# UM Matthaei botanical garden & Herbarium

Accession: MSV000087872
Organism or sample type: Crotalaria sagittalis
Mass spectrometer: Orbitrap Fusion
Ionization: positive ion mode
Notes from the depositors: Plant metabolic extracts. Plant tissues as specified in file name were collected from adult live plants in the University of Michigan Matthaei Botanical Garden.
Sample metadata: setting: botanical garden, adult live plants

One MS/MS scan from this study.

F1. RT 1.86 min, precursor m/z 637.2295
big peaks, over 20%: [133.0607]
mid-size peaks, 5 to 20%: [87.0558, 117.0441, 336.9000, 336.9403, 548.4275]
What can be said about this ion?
Fragments with one fitting formula: 117.0441 C7H5N2+, 87.0558 C3H7N2O+. Formula: undetermined. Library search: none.
